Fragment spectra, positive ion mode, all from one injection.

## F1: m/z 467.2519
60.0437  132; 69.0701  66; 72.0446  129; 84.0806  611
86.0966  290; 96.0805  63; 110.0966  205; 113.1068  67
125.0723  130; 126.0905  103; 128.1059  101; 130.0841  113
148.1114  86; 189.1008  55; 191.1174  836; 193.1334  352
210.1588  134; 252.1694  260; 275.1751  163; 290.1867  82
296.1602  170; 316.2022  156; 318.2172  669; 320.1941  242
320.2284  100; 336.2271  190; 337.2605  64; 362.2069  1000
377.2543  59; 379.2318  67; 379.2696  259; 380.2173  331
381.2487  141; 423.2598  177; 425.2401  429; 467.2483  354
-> Tentative composition C22H35N4O7+. Confidence 0.66. RT 294 s.
Assigned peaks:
- m/z 60.0437 C2H6NO+
- m/z 69.0701 C5H9+
- m/z 72.0446 C3H6NO+
- m/z 84.0806 C5H10N+
- m/z 86.0966 C5H12N+
- m/z 96.0805 C6H10N+
- m/z 110.0966 C7H12N+
- m/z 113.1068 C6H13N2+
- m/z 126.0905 C7H12NO+
- m/z 128.1059 C7H14NO+
- m/z 148.1114 C10H14N+
- m/z 189.1008 C11H13N2O+
- m/z 191.1174 C11H15N2O+
- m/z 193.1334 C11H17N2O+
- m/z 210.1588 C11H20N3O+
- m/z 252.1694 C13H22N3O2+
- m/z 275.1751 C16H23N2O2+
- m/z 296.1602 C14H22N3O4+
- m/z 318.2172 C18H28N3O2+
- m/z 336.2271 C18H30N3O3+
- m/z 362.2069 C19H28N3O4+
- m/z 377.2543 C20H33N4O3+
- m/z 379.2318 C19H31N4O4+
- m/z 379.2696 C20H35N4O3+
- m/z 380.2173 C19H30N3O5+
- m/z 381.2487 C19H33N4O4+
- m/z 423.2598 C21H35N4O5+
- m/z 467.2483 precursor
Candidates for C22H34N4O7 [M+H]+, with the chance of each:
- CC(=O)NC(CCCCN=c1ccn(CCCCC(NC(C)=O)C(=O)O)c(C)c1O)C(=O)O (0.11)
- none of these (0.89)

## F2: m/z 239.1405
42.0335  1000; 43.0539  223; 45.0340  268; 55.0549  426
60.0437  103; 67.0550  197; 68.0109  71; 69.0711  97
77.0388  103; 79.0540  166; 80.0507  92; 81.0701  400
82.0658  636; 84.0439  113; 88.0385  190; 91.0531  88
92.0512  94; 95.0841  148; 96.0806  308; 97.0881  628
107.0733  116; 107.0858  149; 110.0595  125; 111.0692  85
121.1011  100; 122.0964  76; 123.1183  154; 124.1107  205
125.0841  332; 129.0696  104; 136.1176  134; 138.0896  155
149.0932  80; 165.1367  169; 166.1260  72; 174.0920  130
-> Tentative composition C12H19N2O3+. Confidence 0.52. RT 430 s.
Assigned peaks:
- m/z 42.0335 C2H4N+
- m/z 43.0539 C3H7+
- m/z 45.0340 C2H5O+
- m/z 55.0549 C4H7+
- m/z 60.0437 C2H6NO+
- m/z 67.0550 C5H7+
- m/z 77.0388 C6H5+
- m/z 79.0540 C6H7+
- m/z 81.0701 C6H9+
- m/z 82.0658 C5H8N+
- m/z 84.0439 C4H6NO+
- m/z 88.0385 C3H6NO2+
- m/z 91.0531 C7H7+
- m/z 96.0806 C6H10N+
- m/z 107.0733 C7H9N+•
- m/z 107.0858 C8H11+
- m/z 110.0595 C6H8NO+
- m/z 121.1011 C9H13+
- m/z 122.0964 C8H12N+
- m/z 129.0696 C10H9+
Candidates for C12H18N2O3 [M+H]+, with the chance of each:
- CCC1(C(C)C=C(C)C)C(=O)NC(=O)NC1=O (0.10)
- CCC1(C(C)=CC(C)C)C(=O)NC(=O)NC1=O (0.06)
- 11-propyl-2,4-diazaspiro[5.5]undecane-1,3,5-trione, CCCC1CCCCC12C(=O)NC(=O)NC2=O (0.03)
- none of these (0.81)

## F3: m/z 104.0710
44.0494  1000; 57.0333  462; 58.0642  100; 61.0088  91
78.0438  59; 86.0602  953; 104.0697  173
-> Tentatively 3-aminoisobutanoic acid, CC(CN)C(=O)O (C4H9NO2, [M+H]+). Confidence 0.67. RT 389 s.
Assigned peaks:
- m/z 44.0494 C2H6N+
- m/z 57.0333 C3H5O+
- m/z 58.0642 C3H8N+
- m/z 86.0602 C4H8NO+
- m/z 104.0697 precursor
Candidates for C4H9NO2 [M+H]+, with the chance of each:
- 3-aminoisobutanoic acid, CC(CN)C(=O)O (0.67)
- none of these (0.33)

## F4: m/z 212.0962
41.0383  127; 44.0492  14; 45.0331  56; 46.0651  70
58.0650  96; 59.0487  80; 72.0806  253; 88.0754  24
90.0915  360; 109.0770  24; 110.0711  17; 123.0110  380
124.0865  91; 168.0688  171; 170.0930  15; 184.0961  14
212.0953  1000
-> The ion is C7H18NO4S+. Confidence 1.00. RT 519 s.
Assigned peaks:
- m/z 41.0383 C3H5+
- m/z 45.0331 C2H5O+
- m/z 46.0651 C2H8N+
- m/z 58.0650 C3H8N+
- m/z 59.0487 C3H7O+
- m/z 72.0806 C4H10N+
- m/z 88.0754 C4H10NO+
- m/z 90.0915 C4H12NO+
- m/z 123.0110 C3H7O3S+
- m/z 168.0688 C5H14NO3S+
- m/z 212.0953 precursor
Candidates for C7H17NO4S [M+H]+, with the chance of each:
- C[N+](C)(CCO)CCCS(=O)(=O)[O-] (0.30)
- none of these (0.70)

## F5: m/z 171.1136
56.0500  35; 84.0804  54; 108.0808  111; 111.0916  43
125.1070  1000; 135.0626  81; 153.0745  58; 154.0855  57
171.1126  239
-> Ion C8H15N2O2+, likely [M+H]+ of C8H14N2O2; structure open. Confidence 0.88. RT 480 s.
Assigned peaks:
- m/z 84.0804 C5H10N+
- m/z 108.0808 C7H10N+
- m/z 111.0916 C6H11N2+
- m/z 125.1070 C7H13N2+
- m/z 154.0855 C8H12NO2+
- m/z 171.1126 precursor

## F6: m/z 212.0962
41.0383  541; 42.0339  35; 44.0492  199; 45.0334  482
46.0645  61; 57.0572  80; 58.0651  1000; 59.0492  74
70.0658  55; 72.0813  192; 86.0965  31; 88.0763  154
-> [M]+ of C7H18NO4S, probably C[N+](C)(CCO)CCCS(=O)(=O)[O-]. Confidence 0.81. RT 422 s.
Assigned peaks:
- m/z 41.0383 C3H5+
- m/z 44.0492 C2H6N+
- m/z 45.0334 C2H5O+
- m/z 46.0645 C2H8N+
- m/z 58.0651 C3H8N+ dimethyliminium
- m/z 59.0492 C3H7O+
- m/z 70.0658 C4H8N+
- m/z 72.0813 C4H10N+
- m/z 88.0763 C4H10NO+
Candidates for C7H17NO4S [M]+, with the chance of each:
- C[N+](C)(CCO)CCCS(=O)(=O)[O-] (0.81)
- none of these (0.19)

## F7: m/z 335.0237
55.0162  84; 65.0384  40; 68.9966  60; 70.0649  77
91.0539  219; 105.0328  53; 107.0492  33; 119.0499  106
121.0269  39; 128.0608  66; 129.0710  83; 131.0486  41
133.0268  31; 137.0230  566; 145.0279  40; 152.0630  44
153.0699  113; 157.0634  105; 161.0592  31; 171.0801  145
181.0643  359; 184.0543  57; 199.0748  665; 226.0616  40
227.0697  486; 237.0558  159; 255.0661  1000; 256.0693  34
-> The ion is C15H11O7S+. Class: Isoflavonoids. Confidence 0.99. RT 472 s.
Assigned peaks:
- m/z 65.0384 C5H5+
- m/z 68.9966 C3HO2+
- m/z 91.0539 C7H7+
- m/z 105.0328 C7H5O+
- m/z 131.0486 C9H7O+
- m/z 137.0230 C7H5O3+
- m/z 145.0279 C9H5O2+
- m/z 153.0699 C12H9+
- m/z 171.0801 C12H11O+
- m/z 181.0643 C13H9O+
- m/z 199.0748 C13H11O2+
- m/z 227.0697 C14H11O3+

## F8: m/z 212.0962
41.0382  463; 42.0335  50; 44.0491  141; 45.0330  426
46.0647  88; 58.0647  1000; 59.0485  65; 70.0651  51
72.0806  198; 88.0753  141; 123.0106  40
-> [M]+ of C7H18NO4S, probably C[N+](C)(CCO)CCCS(=O)(=O)[O-]. Confidence 0.81. RT 301 s.
Assigned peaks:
- m/z 41.0382 C3H5+
- m/z 42.0335 C2H4N+
- m/z 44.0491 C2H6N+
- m/z 45.0330 C2H5O+
- m/z 46.0647 C2H8N+
- m/z 58.0647 C3H8N+ dimethyliminium
- m/z 59.0485 C3H7O+
- m/z 70.0651 C4H8N+
- m/z 72.0806 C4H10N+
- m/z 88.0753 C4H10NO+
Candidates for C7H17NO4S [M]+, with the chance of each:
- C[N+](C)(CCO)CCCS(=O)(=O)[O-] (0.81)
- none of these (0.19)

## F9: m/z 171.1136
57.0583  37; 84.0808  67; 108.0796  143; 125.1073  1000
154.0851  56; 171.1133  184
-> Ion C8H15N2O2+, likely [M+H]+ of C8H14N2O2; structure open. Confidence 0.89. RT 349 s.
Assigned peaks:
- m/z 84.0808 C5H10N+
- m/z 108.0796 C7H10N+
- m/z 125.1073 C7H13N2+
- m/z 154.0851 C8H12NO2+
- m/z 171.1133 precursor

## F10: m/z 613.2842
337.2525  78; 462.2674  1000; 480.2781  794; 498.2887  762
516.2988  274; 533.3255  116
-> [M+NH4]+ of C26H45NO10S2; a weak lead is 3-Sulfocholyltaurine, CC(CCC(=O)NCCS(=O)(=O)O)C1CCC2C3C(O)CC4CC(OS(=O)(=O)O)CCC4(C)C3CC(O)C12C or something close to it. Confidence 0.52. RT 442 s.
Assigned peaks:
- m/z 337.2525 C24H33O+
- m/z 462.2674 C22H40NO9+
- m/z 498.2887 C23H48NO6S2+
- m/z 516.2988 C26H46NO7S+
- m/z 533.3255 C26H49N2O7S+
Candidates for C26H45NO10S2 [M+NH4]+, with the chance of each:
- 3-Sulfocholyltaurine, CC(CCC(=O)NCCS(=O)(=O)O)C1CCC2C3C(O)CC4CC(OS(=O)(=O)O)CCC4(C)C3CC(O)C12C (0.20)
- CC(CCC(=O)NCCS(=O)(=O)O)C1CCC2C3C(OS(=O)(=O)O)CC4CC(O)CCC4(C)C3CC(O)C12C (0.10)
- CC(CCC(=O)NCCS(=O)(=O)O)C1CCC2C3C(OS(=O)(=O)O)C(O)C4CC(O)CCC4(C)C3CCC12C (0.04)
- none of these (0.66)

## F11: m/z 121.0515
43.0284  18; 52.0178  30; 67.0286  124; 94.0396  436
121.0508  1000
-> [M+H]+ of C5H4N4, probably Purine, c1ncc2nc[nH]c2n1. Confidence 0.86. RT 311 s.
Assigned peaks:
- m/z 52.0178 C3H2N+
- m/z 67.0286 C3H3N2+
- m/z 94.0396 C4H4N3+
- m/z 121.0508 precursor
Candidates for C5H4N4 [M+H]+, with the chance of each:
- Purine, c1ncc2nc[nH]c2n1 (0.86)
- none of these (0.14)

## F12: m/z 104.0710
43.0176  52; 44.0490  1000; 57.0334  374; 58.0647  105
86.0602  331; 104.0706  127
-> Tentatively 3-aminoisobutanoic acid, CC(CN)C(=O)O (C4H9NO2, [M+H]+). Confidence 0.67. RT 355 s.
Assigned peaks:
- m/z 43.0176 C2H3O+
- m/z 44.0490 C2H6N+
- m/z 57.0334 C3H5O+
- m/z 58.0647 C3H8N+
- m/z 86.0602 C4H8NO+
- m/z 104.0706 precursor
Candidates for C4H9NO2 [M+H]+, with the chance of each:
- 3-aminoisobutanoic acid, CC(CN)C(=O)O (0.67)
- none of these (0.33)

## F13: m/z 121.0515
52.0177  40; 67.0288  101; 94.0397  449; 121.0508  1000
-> [M+H]+ of C5H4N4, probably Purine, c1ncc2nc[nH]c2n1. Confidence 0.86. RT 462 s.
Assigned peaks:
- m/z 52.0177 C3H2N+
- m/z 67.0288 C3H3N2+
- m/z 94.0397 C4H4N3+
- m/z 121.0508 precursor
Candidates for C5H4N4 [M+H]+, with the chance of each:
- Purine, c1ncc2nc[nH]c2n1 (0.86)
- none of these (0.14)

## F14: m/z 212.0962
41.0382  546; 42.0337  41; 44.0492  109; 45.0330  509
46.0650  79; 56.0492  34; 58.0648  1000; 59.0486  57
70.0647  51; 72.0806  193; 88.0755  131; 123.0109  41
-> [M]+ of C7H18NO4S, probably C[N+](C)(CCO)CCCS(=O)(=O)[O-]. Confidence 0.81. RT 335 s.
Assigned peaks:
- m/z 41.0382 C3H5+
- m/z 42.0337 C2H4N+
- m/z 44.0492 C2H6N+
- m/z 45.0330 C2H5O+
- m/z 46.0650 C2H8N+
- m/z 58.0648 C3H8N+ dimethyliminium
- m/z 59.0486 C3H7O+
- m/z 70.0647 C4H8N+
- m/z 72.0806 C4H10N+
- m/z 88.0755 C4H10NO+
- m/z 123.0109 C3H7O3S+
Candidates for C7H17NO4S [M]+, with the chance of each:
- C[N+](C)(CCO)CCCS(=O)(=O)[O-] (0.81)
- none of these (0.19)

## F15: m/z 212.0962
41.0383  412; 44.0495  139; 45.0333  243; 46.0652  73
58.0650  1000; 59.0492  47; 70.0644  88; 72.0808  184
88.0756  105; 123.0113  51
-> [M]+ of C7H18NO4S, probably C[N+](C)(CCO)CCCS(=O)(=O)[O-]. Class: Organic sulfonic acids and derivatives. Confidence 0.81. RT 392 s.
Assigned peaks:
- m/z 41.0383 C3H5+
- m/z 44.0495 C2H6N+
- m/z 45.0333 C2H5O+
- m/z 46.0652 C2H8N+
- m/z 58.0650 C3H8N+ dimethyliminium
- m/z 59.0492 C3H7O+
- m/z 70.0644 C4H8N+
- m/z 72.0808 C4H10N+
- m/z 88.0756 C4H10NO+
- m/z 123.0113 C3H7O3S+
Candidates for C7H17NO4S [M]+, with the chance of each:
- C[N+](C)(CCO)CCCS(=O)(=O)[O-] (0.81)
- none of these (0.19)

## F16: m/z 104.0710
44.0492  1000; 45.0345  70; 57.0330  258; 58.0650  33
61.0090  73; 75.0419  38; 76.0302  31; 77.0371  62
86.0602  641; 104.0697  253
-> Tentatively 3-aminoisobutanoic acid, CC(CN)C(=O)O (C4H9NO2, [M+H]+). Confidence 0.66. RT 329 s.
Assigned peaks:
- m/z 44.0492 C2H6N+
- m/z 57.0330 C3H5O+
- m/z 86.0602 C4H8NO+
- m/z 104.0697 precursor
Candidates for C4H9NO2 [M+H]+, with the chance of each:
- 3-aminoisobutanoic acid, CC(CN)C(=O)O (0.66)
- none of these (0.34)

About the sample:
Source: Mus musculus
Mass spectrometer: Agilent 6545 series quadrupole
Run details: strain: C57BL/6; time: day 9; mouse group: B; material: feces
Title: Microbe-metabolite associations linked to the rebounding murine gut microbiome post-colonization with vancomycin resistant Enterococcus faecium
